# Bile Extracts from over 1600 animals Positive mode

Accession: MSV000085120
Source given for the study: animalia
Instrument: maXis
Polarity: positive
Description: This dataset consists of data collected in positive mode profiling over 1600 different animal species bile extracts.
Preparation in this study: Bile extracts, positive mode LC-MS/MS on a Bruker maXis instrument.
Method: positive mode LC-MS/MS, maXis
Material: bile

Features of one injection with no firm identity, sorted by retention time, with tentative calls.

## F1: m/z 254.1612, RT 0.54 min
above 30% of base peak	195.1121 [C10H15N2O2+ loss of CH5N3]
10-30%	167.1185 [C9H15N2O+ loss of C2H5N3O] 254.1608 [C11H20N5O2+ precursor] 196.1187 [C8H14N5O+ loss of C3H6O] 197.1302 [C10H17N2O2+ loss of CH3N3]
below 10%	137.0448 [C5H5N4O+ loss of C6H15NO] 98.0569 136.0862 [C7H10N3+ loss of C4H10N2O2] 110.0767 194.1297 [C10H16N3O+ loss of CH4N2O] 168.1248 169.1210 194.0987 125.0586
[M+H]+ of C11H19N5O2; a weak lead is Verpacamide A, NC(N)=NCCCC1NC(=O)C2CCCN2C1=O or something close to it. A better scan would help confirm this. Estimated probability 0.55.
Structure candidates for C11H19N5O2 [M+H]+, most likely first: Verpacamide A, NC(N)=NCCCC1NC(=O)C2CCCN2C1=O, p=0.55; something else, p=0.45

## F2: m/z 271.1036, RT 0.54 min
above 30% of base peak	137.0473
10-30%	138.0491 156.0800 202.0815 [C7H12N3O4+ loss of C3H3NO] 113.0743 211.1427 165.0311 [C7H5N2O3+ loss of C3H10N2O2] 114.0657 [C4H8N3O+ loss of C6H7NO4]
below 10%	111.0565 [C5H7N2O+ loss of C5H8N2O4] 183.0397 [C7H7N2O4+ loss of C3H8N2O] 126.0571 183.1524 166.0666 195.0703 [C4H11N4O5+ loss of C6H4]
C10H15N4O5+; most likely C10H14N4O5 as [M+H]+. No structure assigned. A better scan would help confirm this. Estimated probability 0.71.

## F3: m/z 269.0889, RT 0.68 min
above 30% of base peak	137.0463 [C5H5N4O+ from *n1cnc2c(=O)nc[nH]c21]
10-30%	211.1505 138.0497 152.0591
below 10%	183.1541 120.0836 211.1247 114.0698 150.1051 239.0768 [C9H11N4O4+ loss of CH2O] 212.1442 196.0747 136.0572 151.0862 [C8H11N2O+ loss of C2H2N2O4]
Likely Inosine, O=c1nc[nH]c2c1ncn2C1OC(CO)C(O)C1O (C10H12N4O5, [M+H]+). A better scan would help confirm this. Estimated probability 0.84.
Structure candidates for C10H12N4O5 [M+H]+, most likely first: Inosine, O=c1nc[nH]c2c1ncn2C1OC(CO)C(O)C1O, p=0.84; something else, p=0.16

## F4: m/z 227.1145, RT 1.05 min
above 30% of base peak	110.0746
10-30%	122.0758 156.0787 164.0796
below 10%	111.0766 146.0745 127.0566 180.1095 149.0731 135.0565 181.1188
Ion formula C9H15N4O3+; adduct and structure open. A better scan would help confirm this. Much of the strong signal is not assigned to this ion.

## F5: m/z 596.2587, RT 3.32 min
above 30% of base peak	462.2655 337.2510 [C24H33O+] 208.0640 [C7H14NO4S+] 227.1448 319.2396 [C24H31+] 126.0232 [C2H8NO3S+] 463.2695
10-30%	338.2570 213.1641 [C16H21+] 209.1346 199.1497 227.1799 [C17H23+] 211.1503 241.1907
[M+H]+ of C26H45NO10S2; a weak lead is 3-Sulfocholyltaurine, CC(CCC(=O)NCCS(=O)(=O)O)C1CCC2C3C(O)CC4CC(OS(=O)(=O)O)CCC4(C)C3CC(O)C12C or something close to it. Class: Steroids and steroid derivatives. Estimated probability 0.52.
Structure candidates for C26H45NO10S2 [M+H]+, most likely first: 3-Sulfocholyltaurine, CC(CCC(=O)NCCS(=O)(=O)O)C1CCC2C3C(O)CC4CC(OS(=O)(=O)O)CCC4(C)C3CC(O)C12C, p=0.40; CC(CCC(=O)NCCS(=O)(=O)O)C1CCC2C3C(OS(=O)(=O)O)CC4CC(O)CCC4(C)C3CC(O)C12C, p=0.13; CC(CCC(=O)NCCS(=O)(=O)O)C1CCC2C3C(OS(=O)(=O)O)C(O)C4CC(O)CCC4(C)C3CCC12C, p=0.06; something else, p=0.41

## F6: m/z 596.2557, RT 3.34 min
above 30% of base peak	462.2650 337.2506 [C24H33O+] 227.1437 [C16H19O+] 126.0227 [C2H8NO3S+] 208.0641 [C7H14NO4S+] 319.2401 [C24H31+]
10-30%	463.2703 338.2541 209.1329 [C16H17+] 213.1630 [C16H21+] 199.1482 [C15H19+] 227.1787 [C17H23+] 241.1959 320.2462
[M+H]+ of C26H45NO10S2; a weak lead is 3-Sulfocholyltaurine, CC(CCC(=O)NCCS(=O)(=O)O)C1CCC2C3C(O)CC4CC(OS(=O)(=O)O)CCC4(C)C3CC(O)C12C or something close to it. Class: Steroids and steroid derivatives. Estimated probability 0.52.
Structure candidates for C26H45NO10S2 [M+H]+, most likely first: 3-Sulfocholyltaurine, CC(CCC(=O)NCCS(=O)(=O)O)C1CCC2C3C(O)CC4CC(OS(=O)(=O)O)CCC4(C)C3CC(O)C12C, p=0.40; CC(CCC(=O)NCCS(=O)(=O)O)C1CCC2C3C(OS(=O)(=O)O)CC4CC(O)CCC4(C)C3CC(O)C12C, p=0.13; CC(CCC(=O)NCCS(=O)(=O)O)C1CCC2C3C(OS(=O)(=O)O)C(O)C4CC(O)CCC4(C)C3CCC12C, p=0.06; something else, p=0.41

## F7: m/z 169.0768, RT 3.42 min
above 30% of base peak	169.0773 [C11H9N2+ precursor]
10-30%	115.0539 [C9H7+ loss of C2H2N2]
below 10%	142.0666 [C10H8N+ loss of HCN] 148.0204 141.0565 116.0537 140.0432 167.0606 108.0611 110.0684 120.0216 140.0839 126.0468 161.1001
[M+H]+ of C11H8N2; best candidate, uncertain: Norharman, c1ccc2c(c1)[nH]c1cnccc12. Class: Indoles and derivatives. Estimated probability 0.60.
Structure candidates for C11H8N2 [M+H]+, most likely first: Norharman, c1ccc2c(c1)[nH]c1cnccc12, p=0.60; Carboline, c1ccc2c(c1)[nH]c1ncccc12, p=0.04; something else, p=0.36

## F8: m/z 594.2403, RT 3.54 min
above 30% of base peak	335.2367 462.2617 227.1422 [C16H19O+] 126.0232 [C2H8NO3S+] 208.0611 [C10H10NO4+] 478.2586 317.2258 [C24H29+] 460.2551
10-30%	337.2491 [C24H33O+] 336.2370 209.1305 [C16H17+] 353.2442 [C24H33O2+] 253.1576 [C18H21O+] 199.1493
Best ion formula, uncertain: C26H44NO10S2+. Class: Steroids and steroid derivatives. Estimated probability 0.64.
Structure candidates for C26H43NO10S2 [M+H]+, most likely first: CC(CCC(=O)NCCS(=O)(=O)O)C1CCC2C3C(O)C=C4CC(OS(=O)(=O)O)CCC4(C)C3CC(O)C12C, p=0.30; something else, p=0.70

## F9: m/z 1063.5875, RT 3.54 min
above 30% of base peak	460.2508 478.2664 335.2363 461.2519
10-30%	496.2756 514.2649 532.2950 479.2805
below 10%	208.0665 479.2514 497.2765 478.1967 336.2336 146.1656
C52H91N2O16S2+; most likely C26H45NO8S as [2M+H]+. No structure assigned. Class: Steroids and steroid derivatives. Another ion of the same compound would help confirm this. Estimated probability 0.89.

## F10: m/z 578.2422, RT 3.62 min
above 30% of base peak	126.0231 [C2H8NO3S+] 335.2352 [C24H31O+] 208.0638 [C7H14NO4S+] 462.2646 337.2499 [C24H33O+] 227.1418 [C16H19O+] 211.1490 [C16H19+] 460.2484 317.2242 [C24H29+] 209.1337 199.1479 [C15H19+] 225.1650 157.1028 319.2398 [C24H31+]
Best ion formula, uncertain: C26H44NO9S2+. Estimated probability 0.51.
Structure candidates for C26H45NO10S2 [M+H-H2O]+, most likely first: 3-Sulfocholyltaurine, CC(CCC(=O)NCCS(=O)(=O)O)C1CCC2C3C(O)CC4CC(OS(=O)(=O)O)CCC4(C)C3CC(O)C12C, p=0.11; something else, p=0.89

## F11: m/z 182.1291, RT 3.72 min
above 30% of base peak	139.0751 124.0516 [C5H6N3O+ loss of C4H10]
10-30%	182.1296 [C9H16N3O+ precursor] 140.0800 126.0696
below 10%	152.0809 [C7H10N3O+ loss of C2H6] 125.0531 138.0644 [C6H8N3O+ loss of C3H8]
C9H16N3O+; most likely C9H15N3O as [M+H]+. No structure assigned. A better scan would help confirm this. Estimated probability 0.92.

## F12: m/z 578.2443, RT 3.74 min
above 30% of base peak	309.2590 126.0229 [C2H8NO3S+] 337.2491 [C24H33O+] 355.2610 [C24H35O2+] 462.2696 335.2361 [C24H31O+] 208.0652 [C7H14NO4S+] 407.2233 227.1385 199.1452 310.2625 211.1495
10-30%	319.2450 145.1026 [C11H13+]
C26H44NO9S2+; most likely C26H43NO9S2 as [M+H]+. No structure assigned. Class: Steroids and steroid derivatives. A better scan would help confirm this. Estimated probability 0.82.
Structure candidates for C26H43NO9S2 [M+H]+, most likely first: CC(CCC(=O)NCCS(=O)(=O)O)C1CCC2C3CCC4CC(OS(=O)(=O)O)CCC4(C)C3CC(=O)C12C (in silico), p=0.12; something else, p=0.88

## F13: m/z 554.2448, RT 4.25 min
above 30% of base peak	554.2468 [C29H36N3O8+ precursor]
10-30%	536.2386 [C29H34N3O7+ loss of H2O]
below 10%	518.2391 518.2071 537.2424 519.2322 462.2708 500.2284 [C27H34NO8+ loss of C2H2N2] 148.0062 429.2497 228.1431 537.1913 420.1747 503.2625
Best ion formula, uncertain: C29H36N3O8+. A better scan would help confirm this. Estimated probability 0.73.

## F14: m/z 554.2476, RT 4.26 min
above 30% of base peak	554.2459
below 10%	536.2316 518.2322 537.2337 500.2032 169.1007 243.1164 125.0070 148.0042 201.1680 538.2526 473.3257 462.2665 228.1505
Best ion formula, uncertain: C29H36N3O8+. A better scan would help confirm this.

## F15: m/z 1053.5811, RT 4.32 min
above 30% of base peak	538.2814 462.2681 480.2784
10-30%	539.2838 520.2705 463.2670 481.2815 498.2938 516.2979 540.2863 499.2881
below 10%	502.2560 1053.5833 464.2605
Ion formula C52H90N2NaO14S2+; adduct and structure open. Class: Steroids and steroid derivatives. Estimated probability 1.00.

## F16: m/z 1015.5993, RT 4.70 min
above 30% of base peak	464.2820 462.2661 480.2779
10-30%	463.2683 465.2847 498.2895 522.2866 482.2887 337.2487 [C22H34NaO+] 481.2776
below 10%	466.2832 500.3036 454.3258 508.3558
C54H88NaO16+; most likely C27H44O8 as [2M+Na]+. No structure assigned. Another ion of the same compound would help confirm this. Estimated probability 0.78.

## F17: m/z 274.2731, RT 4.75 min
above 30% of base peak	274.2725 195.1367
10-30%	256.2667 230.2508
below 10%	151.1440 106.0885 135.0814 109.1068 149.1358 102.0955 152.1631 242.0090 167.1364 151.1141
Best ion formula, uncertain: C16H36NO2+. A better scan would help confirm this.

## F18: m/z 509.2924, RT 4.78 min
above 30% of base peak	253.1934 [C19H25+] 271.2046 [C19H27O+] 254.1992
10-30%	255.2080 [C19H27+] 393.3102 272.2095 411.3231 [C28H43O2+ loss of H2O4S] 335.2721 [C25H35+ loss of C3H10O6S] 215.1802 [C16H23+] 159.1178 [C12H15+]
below 10%	211.1501 375.3033 199.1486 [C15H19+] 147.1196 [C8H19S+]
Ion formula C28H45O6S+; adduct and structure open. Class: Steroids and steroid derivatives. A better scan would help confirm this. Estimated probability 0.94.

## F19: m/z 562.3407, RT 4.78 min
above 30% of base peak	393.3119 253.1956 [C19H25+] 271.2069 411.3243 381.3139 [C27H41O+ loss of CH11NO7S] 375.2969 417.3357 429.3344
10-30%	399.3185 139.1122 [C9H15O+] 487.3396 376.3047 254.2019 394.3172
Best ion formula, uncertain: C28H52NO8S+. Another ion of the same compound would help confirm this. Estimated probability 0.74.

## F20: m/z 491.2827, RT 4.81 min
above 30% of base peak	253.1943 [C19H25+] 254.2038
10-30%	255.2090 [C19H27+] 159.1187 [C12H15+] 157.1014 [C12H13+] 239.1790 [C18H23+] 143.0824 145.1022 [C11H13+] 107.0844 [C8H11+] 251.1766 [C19H23+] 375.2896
below 10%	183.1132 363.2884 393.3185
C24H43O10+; most likely C24H42O10 as [M+H]+. No structure assigned. Class: Fatty Acyls. A better scan would help confirm this. Estimated probability 0.83.
Structure candidates for C24H42O10 [M+H]+, most likely first: 12-Hydroxy-13-O-glucuronoside-octadec-9Z-enoate, CCCCCC(O)C(CC=CCCCCCCCC(=O)O)OC1OC(C(=O)O)C(O)C(O)C1O, p=0.08; 12-O-Glucuronoside-13-hydroxyoctadec-9Z-enoate, CCCCCC(OC1OC(C(=O)O)C(O)C(O)C1O)C(O)CC=CCCCCCCCC(=O)O, p=0.08; 9-Hydroxy-10-O-glucuronoside-12Z-octadecenoate, CCCCCC=CCC(OC1OC(C(=O)O)C(O)C(O)C1O)C(O)CCCCCCCC(=O)O, p=0.07; 10-Hydroxy-octadec-12Z-enoate-9-glucuronide, CCCCCC=CCC(O)C(CCCCCCCC(=O)O)OC1OC(C(=O)O)C(O)C(O)C1O, p=0.03; something else, p=0.74

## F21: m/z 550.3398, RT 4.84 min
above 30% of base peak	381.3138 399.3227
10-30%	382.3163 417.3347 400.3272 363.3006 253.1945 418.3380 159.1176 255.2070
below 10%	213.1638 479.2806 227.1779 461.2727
C27H52NO8S+; most likely C27H48O8S as [M+NH4]+. No structure assigned.

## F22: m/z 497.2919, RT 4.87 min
above 30% of base peak	464.2811 201.1617 [C15H21+] 208.0625 126.0229 215.1808 147.1140 339.2648 [C24H35O+ loss of C3H10O5S] 337.2542 399.3246 [C27H43O2+ loss of H2O4S] 321.2573 [C24H33+ loss of C3H12O6S] 381.3183 [C24H45OS+ loss of C3O5] 213.1626 [C16H21+] 199.1493 145.1025 [C11H13+]
C27H45O6S+; most likely C27H48O8S as [M+H-2H2O]+. No structure assigned. Class: Steroids and steroid derivatives. A better scan would help confirm this. Estimated probability 0.77.
Structure candidates for C27H48O8S [M+H-2H2O]+, most likely first: CC(COS(=O)(=O)O)C(O)CCC(C)C1CCC2C3C(O)CC4CC(O)CCC4(C)C3CC(O)C12C, p=0.04; CC(CO)C(CCC(C)C1CCC2C3C(O)CC4CC(O)CCC4(C)C3CC(O)C12C)OS(=O)(=O)O (in silico), p=0.04; 5b-Cyprinol sulfate, CC(CCCC(CO)COS(=O)(=O)O)C1CCC2C3C(O)CC4CC(O)CCC4(C)C3CC(O)C12C, p=0.03; something else, p=0.89

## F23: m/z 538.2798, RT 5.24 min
above 30% of base peak	148.0045 484.2530 413.2628 [C24H38NaO4+ loss of C2H7NO3S] 502.2597
10-30%	395.2618 441.3340 184.0748 520.2656 [C26H43NNaO6S+ loss of H2O] 359.2260 439.3254 414.2654 377.2473 147.1190 [C8H19S+] 503.2507
C26H45NNaO7S+; most likely C26H45NO7S as [M+Na]+. No structure assigned. Class: Steroids and steroid derivatives. Estimated probability 0.92.
Structure candidates for C26H45NO7S [M+Na]+, most likely first: CC(CCC(=O)NCCS(=O)(=O)O)C1CCC2C3CC(O)C4CC(O)CCC4(C)C3CC(O)C12C, p=0.06; CC(CCC(=O)NCCS(=O)(=O)O)C1C(O)CC2C3C(O)CC4CC(O)CCC4(C)C3CCC21C, p=0.04; CC(CCC(=O)NCCS(=O)(=O)O)C1CCC2C3(O)CCC4CC(O)CCC4(C)C3CC(O)C12C, p=0.04; CC(CCC(=O)NCCS(=O)(=O)O)C1CCC2C3C(O)CC4CC(O)CCC4(C)C3C(O)CC12C, p=0.03; something else, p=0.83

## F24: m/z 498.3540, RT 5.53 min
above 30% of base peak	184.0737 104.1084 [C5H14NO+]
10-30%	498.3541 [C24H53NO7P+ precursor] 125.0001 [C2H6O4P+] 326.3036 [C20H40NO2+ loss of C4H13O5P]
below 10%	266.2828 [C18H36N+] 185.0771 105.1124 181.0274
[M+H]+ of C24H52NO7P; a weak lead is 1-O-(1-hydroxyhexadecyl)-glycero-3-phosphocholine, CCCCCCCCCCCCCCCC(O)OCC(O)COP(=O)([O-])OCC[N+](C)(C)C or something close to it. Class: Glycerophospholipids. Estimated probability 0.54.
Structure candidates for C24H52NO7P [M+H]+, most likely first: 1-O-(1-hydroxyhexadecyl)-glycero-3-phosphocholine, CCCCCCCCCCCCCCCC(O)OCC(O)COP(=O)([O-])OCC[N+](C)(C)C, p=0.54; CCCCCCCCCCCCCCCCOOCC(O)COP(=O)([O-])OCC[N+](C)(C)C, p=0.04; something else, p=0.42

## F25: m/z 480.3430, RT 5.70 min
above 30% of base peak	184.0750 104.1077 [C5H14NO+]
10-30%	125.0021 337.2737 [C21H37O3+ loss of C3H14NO3P] 480.3486 [C24H51NO6P+ precursor] 253.1967 [C19H25+]
below 10%	407.2910 [C21H44O5P+ loss of C3H7NO] 161.1341 [C12H17+] 109.1071 185.0816 254.1954 175.1081 425.3057 408.2942
Best ion formula, uncertain: C24H51NO6P+. Class: Glycerophospholipids. Estimated probability 0.83.

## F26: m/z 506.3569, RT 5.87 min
above 30% of base peak	184.0742 104.1085 [C5H14NO+]
10-30%	506.3598 [C26H53NO6P+ precursor] 124.9975 459.2527
below 10%	185.0775 146.9856 [C4H4O4P+] 313.2674 496.3558
A weak lead: LPC O-18:2, C26H52NO6P, [M+H]+. Estimated probability 0.69.

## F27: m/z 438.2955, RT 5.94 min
above 30% of base peak	266.2825 [C18H36N+ loss of C3H9O6P]
10-30%	284.2860 267.2860 155.0117 253.1965
below 10%	364.2633 [C18H39NO4P+ loss of C3H6O2] 271.2082 [C19H27O+ loss of C2H18NO5P] 184.0782 346.2426 133.1066 171.1154 [C13H15+] 239.1799 285.2967 197.1352
Best ion formula, uncertain: C21H45NO6P+. Estimated probability 0.54.

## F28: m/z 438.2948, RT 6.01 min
above 30% of base peak	266.2828 [C18H36N+ loss of C3H9O6P]
10-30%	267.2814 284.2913
below 10%	155.0084 438.2962 [C21H45NO6P+ precursor]
A weak lead: LPE O-16:1, C21H44NO6P, [M+H]+. A better scan would help confirm this. Estimated probability 0.56.

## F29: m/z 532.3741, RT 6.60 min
above 30% of base peak	473.2985 [C23H47NaO6P+ loss of C3H9N] 104.1069 [C5H14NO+] 195.0039 474.3007
10-30%	339.2919 [C21H39O3+ loss of C5H17NNaO3P] 176.9958 532.3675
below 10%	269.0465 462.2719 146.9843 [C4H4O4P+] 184.0708 126.0249 441.2380 120.9676 [C2H2O4P+]
A weak lead: LPC O-18:0, C26H56NO6P, [M+Na]+. Estimated probability 0.55.
